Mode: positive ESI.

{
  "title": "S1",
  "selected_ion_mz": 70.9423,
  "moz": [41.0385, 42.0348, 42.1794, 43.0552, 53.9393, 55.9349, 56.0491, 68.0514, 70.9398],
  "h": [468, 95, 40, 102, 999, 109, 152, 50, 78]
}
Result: Likely inorganic or metal-containing ion. Confidence 0.80.

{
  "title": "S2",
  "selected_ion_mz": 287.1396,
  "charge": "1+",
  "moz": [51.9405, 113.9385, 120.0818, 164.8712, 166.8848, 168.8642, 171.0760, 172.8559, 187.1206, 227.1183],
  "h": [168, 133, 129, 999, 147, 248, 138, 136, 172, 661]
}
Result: Precursor loses C2H4O2 to 227.1183. No confident formula. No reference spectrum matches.

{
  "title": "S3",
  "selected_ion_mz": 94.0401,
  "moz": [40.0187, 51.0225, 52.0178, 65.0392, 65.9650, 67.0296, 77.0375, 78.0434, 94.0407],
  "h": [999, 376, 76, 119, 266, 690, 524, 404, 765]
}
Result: Ion C4H4N3+, likely [M+H]+ of C4H3N3; structure open. Confidence 0.90.
Assigned peaks: m/z 94.0407 precursor | m/z 67.0296 C3H3N2+ (loss of HCN) | m/z 52.0178 C3H2N+ (loss of CH2N2) | m/z 40.0187 C2H2N+ (loss of C2H2N2)
Chance of each structure for C4H3N3 [M+H]+: 8% 2-(aminomethylidene)propanedinitrile, N#CC(C#N)=CN | 6% 1H-imidazole-5-carbonitrile, N#Cc1cnc[nH]1 | 86% none of these

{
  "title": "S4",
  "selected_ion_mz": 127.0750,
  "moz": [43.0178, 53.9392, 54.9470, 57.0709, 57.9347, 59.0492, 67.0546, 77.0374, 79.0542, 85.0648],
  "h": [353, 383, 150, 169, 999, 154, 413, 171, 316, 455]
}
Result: Ion formula probably C7H11O2+.

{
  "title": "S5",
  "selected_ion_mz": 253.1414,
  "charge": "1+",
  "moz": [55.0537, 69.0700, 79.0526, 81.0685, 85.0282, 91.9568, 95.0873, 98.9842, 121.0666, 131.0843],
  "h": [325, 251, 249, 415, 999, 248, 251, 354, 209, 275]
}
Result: Ion formula probably C12H22NaO4+. This spectrum alone may not be enough to confirm it. Confidence 0.56.
Assigned peaks: m/z 85.0282 C4H5O2+ | m/z 69.0700 C5H9+ | m/z 55.0537 C4H7+

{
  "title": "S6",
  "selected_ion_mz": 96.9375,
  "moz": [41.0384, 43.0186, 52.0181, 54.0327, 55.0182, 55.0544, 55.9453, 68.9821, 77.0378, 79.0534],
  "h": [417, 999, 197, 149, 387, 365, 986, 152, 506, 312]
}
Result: No confident formula. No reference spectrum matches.

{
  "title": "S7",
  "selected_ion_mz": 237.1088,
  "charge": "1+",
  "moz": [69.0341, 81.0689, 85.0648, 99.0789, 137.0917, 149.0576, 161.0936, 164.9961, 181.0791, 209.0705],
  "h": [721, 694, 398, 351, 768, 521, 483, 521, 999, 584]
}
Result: Low-mass fragments fit 85.0648 C5H9O+. No confident formula. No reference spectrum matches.

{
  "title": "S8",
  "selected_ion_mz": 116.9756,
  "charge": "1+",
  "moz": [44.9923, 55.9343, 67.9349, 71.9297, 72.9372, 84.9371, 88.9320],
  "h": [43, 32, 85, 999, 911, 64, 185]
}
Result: Likely inorganic or metal-containing ion. Confidence 0.80.

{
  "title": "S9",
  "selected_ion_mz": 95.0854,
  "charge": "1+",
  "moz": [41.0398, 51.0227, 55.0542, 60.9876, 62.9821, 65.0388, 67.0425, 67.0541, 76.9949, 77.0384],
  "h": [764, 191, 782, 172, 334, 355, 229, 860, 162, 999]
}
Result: Composition C7H11+; not identified further. A better scan would help confirm this.

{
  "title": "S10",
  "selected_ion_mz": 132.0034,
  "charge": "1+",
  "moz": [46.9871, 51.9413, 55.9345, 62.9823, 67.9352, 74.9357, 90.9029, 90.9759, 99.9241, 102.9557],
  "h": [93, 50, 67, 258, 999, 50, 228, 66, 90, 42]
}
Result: Likely inorganic or metal-containing ion. Confidence 0.80.

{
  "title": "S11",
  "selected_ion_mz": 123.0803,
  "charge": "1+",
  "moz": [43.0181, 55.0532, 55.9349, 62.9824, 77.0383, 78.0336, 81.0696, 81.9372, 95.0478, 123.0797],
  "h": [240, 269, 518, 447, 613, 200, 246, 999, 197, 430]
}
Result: Ion formula probably C8H11O+. This spectrum alone may not be enough to confirm it. Some main peaks are unassigned, so the spectrum may be mixed.

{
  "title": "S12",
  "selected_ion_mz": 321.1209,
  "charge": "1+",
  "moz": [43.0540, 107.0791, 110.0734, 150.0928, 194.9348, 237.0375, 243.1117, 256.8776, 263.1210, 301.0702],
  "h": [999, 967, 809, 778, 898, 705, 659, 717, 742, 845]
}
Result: Low-mass fragments fit 43.0540 C3H7+. No confident formula. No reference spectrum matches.

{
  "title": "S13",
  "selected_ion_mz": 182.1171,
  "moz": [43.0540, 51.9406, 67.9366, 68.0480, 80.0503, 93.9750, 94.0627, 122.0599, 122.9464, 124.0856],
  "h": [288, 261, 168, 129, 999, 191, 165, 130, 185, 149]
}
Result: Ion formula probably C10H16NO2+. This spectrum alone may not be enough to confirm it. Confidence 0.56.
Assigned peaks: m/z 122.0599 C7H8NO+ (loss of C3H8O) | m/z 80.0503 C5H6N+ | m/z 43.0540 C3H7+
Chance of each structure for C10H15NO2 [M+H]+: 36% 4-methyl-2-(1h-pyrrol-1-yl)pentanoic acid, CC(C)CC(C(=O)O)n1cccc1 | 64% none of these

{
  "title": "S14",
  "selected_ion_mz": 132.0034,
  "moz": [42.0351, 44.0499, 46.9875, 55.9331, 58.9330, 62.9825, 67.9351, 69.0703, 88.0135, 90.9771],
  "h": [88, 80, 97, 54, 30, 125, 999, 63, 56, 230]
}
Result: Likely inorganic or metal-containing ion. Confidence 0.80.

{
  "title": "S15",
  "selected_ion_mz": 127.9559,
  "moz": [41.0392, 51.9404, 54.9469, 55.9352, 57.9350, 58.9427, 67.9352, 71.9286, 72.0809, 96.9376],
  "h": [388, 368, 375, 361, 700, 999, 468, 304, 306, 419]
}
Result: Likely inorganic or metal-containing ion. Confidence 0.80.

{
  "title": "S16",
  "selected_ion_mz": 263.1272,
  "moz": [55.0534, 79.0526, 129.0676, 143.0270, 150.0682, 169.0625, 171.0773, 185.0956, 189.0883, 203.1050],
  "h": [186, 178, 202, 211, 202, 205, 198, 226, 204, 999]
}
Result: Precursor loses C2H4O2 to 203.1050. No confident formula. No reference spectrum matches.

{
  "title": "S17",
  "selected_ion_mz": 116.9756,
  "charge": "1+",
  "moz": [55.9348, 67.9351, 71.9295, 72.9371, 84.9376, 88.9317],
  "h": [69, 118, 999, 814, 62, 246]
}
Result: Likely inorganic or metal-containing ion. Confidence 0.80.

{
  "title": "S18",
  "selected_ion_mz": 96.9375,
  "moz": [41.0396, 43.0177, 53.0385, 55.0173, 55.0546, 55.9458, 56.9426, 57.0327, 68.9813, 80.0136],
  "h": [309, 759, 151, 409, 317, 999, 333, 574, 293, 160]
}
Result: No confident formula. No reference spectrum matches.

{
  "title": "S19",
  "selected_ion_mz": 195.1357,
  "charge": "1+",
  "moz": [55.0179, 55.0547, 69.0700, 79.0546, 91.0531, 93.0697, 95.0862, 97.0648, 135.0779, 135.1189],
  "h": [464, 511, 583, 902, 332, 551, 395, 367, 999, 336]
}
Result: Ion formula probably C10H20NaO2+. Confidence 0.69.
Assigned peaks: m/z 135.0779 C7H12NaO+ (loss of C3H8O) | m/z 97.0648 C6H9O+ (loss of C4H11NaO) | m/z 95.0862 C7H11+ | m/z 93.0697 C7H9+ | m/z 79.0546 C6H7+ | m/z 69.0700 C5H9+ | m/z 55.0547 C4H7+ | m/z 55.0179 C3H3O+
Chance of each structure for C10H20O2 [M+Na]+: 25% Capric acid, CCCCCCCCCC(=O)O | 6% 1,1-Diethoxy-2-hexene, CCCC=CC(OCC)OCC | 69% none of these

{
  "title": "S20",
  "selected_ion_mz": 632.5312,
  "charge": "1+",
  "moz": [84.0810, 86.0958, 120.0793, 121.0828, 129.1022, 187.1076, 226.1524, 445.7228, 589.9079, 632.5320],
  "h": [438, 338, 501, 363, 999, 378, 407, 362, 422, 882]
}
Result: Low-mass fragments fit 129.1022 C6H13N2O+, 84.0810 C5H10N+. Often a marker: 84.0810 (lysine or pipecolate immonium); isomers are possible. No confident formula. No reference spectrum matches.

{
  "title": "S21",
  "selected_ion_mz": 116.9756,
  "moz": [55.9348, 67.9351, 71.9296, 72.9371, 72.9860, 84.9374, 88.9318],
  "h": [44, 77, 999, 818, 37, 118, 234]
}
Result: Likely inorganic or metal-containing ion. Confidence 0.80.

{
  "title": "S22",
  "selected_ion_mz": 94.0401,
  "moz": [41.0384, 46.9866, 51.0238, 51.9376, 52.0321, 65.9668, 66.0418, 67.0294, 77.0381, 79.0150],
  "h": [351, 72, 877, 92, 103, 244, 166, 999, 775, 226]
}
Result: Ion formula probably C4H4N3+. This spectrum alone may not be enough to confirm it.

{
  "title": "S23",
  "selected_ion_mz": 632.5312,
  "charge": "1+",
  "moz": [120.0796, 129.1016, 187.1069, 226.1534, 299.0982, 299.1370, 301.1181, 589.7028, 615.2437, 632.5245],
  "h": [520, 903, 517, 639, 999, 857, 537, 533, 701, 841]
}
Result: Low-mass fragments fit 129.1016 C6H13N2O+. No confident formula. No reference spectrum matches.

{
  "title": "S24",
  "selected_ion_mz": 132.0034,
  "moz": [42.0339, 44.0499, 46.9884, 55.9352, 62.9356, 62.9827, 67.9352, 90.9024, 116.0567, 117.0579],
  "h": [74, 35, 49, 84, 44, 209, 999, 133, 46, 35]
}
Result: Likely inorganic or metal-containing ion. Confidence 0.80.

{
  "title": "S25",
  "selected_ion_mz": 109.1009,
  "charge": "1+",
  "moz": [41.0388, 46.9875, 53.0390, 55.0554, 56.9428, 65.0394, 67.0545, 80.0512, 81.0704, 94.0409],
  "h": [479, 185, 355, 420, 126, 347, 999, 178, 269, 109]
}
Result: Ion formula probably C8H13+. This spectrum alone may not be enough to confirm it. Confidence 0.68.
Assigned peaks: m/z 81.0704 C6H9+ (loss of C2H4) | m/z 67.0545 C5H7+ (loss of C3H6) | m/z 65.0394 C5H5+ (loss of C3H8) | m/z 53.0390 C4H5+ (loss of C4H8) | m/z 41.0388 C3H5+ (loss of C5H8)

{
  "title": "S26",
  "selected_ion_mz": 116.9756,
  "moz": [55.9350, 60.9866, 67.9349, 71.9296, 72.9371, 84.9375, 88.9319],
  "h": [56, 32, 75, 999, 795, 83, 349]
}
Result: Likely inorganic or metal-containing ion. Confidence 0.80.

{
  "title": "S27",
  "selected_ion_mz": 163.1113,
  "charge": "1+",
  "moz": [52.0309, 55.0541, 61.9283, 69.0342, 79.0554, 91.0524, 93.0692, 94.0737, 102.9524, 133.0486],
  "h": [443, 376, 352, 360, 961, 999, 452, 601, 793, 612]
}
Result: Low-mass fragments fit 55.0541 C4H7+. No confident formula. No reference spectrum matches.

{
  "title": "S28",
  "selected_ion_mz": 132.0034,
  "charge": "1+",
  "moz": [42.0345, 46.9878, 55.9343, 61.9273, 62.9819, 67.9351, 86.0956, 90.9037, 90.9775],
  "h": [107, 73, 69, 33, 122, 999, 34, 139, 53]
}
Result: Likely inorganic or metal-containing ion. Confidence 0.80.

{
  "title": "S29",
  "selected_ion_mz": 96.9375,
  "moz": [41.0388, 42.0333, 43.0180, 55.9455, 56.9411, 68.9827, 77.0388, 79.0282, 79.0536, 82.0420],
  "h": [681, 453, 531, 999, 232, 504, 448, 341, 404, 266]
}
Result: No confident formula. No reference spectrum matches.

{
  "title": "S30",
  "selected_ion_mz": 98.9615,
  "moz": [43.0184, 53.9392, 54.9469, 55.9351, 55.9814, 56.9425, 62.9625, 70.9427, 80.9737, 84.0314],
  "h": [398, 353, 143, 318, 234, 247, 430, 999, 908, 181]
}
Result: Likely inorganic or metal-containing ion. Confidence 0.80.

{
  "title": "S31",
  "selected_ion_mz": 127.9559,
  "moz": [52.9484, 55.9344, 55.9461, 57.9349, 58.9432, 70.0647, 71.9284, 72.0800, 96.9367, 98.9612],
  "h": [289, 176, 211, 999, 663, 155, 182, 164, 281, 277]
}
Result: Likely inorganic or metal-containing ion. Confidence 0.80.

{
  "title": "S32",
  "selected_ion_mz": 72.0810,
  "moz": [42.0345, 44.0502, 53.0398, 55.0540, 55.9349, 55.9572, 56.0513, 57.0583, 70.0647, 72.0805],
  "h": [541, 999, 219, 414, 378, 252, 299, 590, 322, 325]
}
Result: Ion formula probably C4H10N+. This spectrum alone may not be enough to confirm it.

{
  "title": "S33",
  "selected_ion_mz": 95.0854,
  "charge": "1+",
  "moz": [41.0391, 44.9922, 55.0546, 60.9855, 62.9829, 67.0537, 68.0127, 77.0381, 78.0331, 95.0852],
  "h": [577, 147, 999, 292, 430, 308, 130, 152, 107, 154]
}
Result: Ion formula probably C7H11+. A better scan would help confirm this. Confidence 0.77.
Assigned peaks: m/z 95.0852 precursor | m/z 67.0537 C5H7+ (loss of C2H4) | m/z 55.0546 C4H7+ (loss of C3H4) | m/z 41.0391 C3H5+ (loss of C4H6)

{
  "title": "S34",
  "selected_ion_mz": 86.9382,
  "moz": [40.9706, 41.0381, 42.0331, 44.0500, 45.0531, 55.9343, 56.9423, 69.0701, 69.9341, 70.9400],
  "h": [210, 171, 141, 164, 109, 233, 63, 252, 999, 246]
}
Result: No confident formula. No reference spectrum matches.

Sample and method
Source: Homo sapiens
Acquired on: 6545 Q-TOF LC/MS
Study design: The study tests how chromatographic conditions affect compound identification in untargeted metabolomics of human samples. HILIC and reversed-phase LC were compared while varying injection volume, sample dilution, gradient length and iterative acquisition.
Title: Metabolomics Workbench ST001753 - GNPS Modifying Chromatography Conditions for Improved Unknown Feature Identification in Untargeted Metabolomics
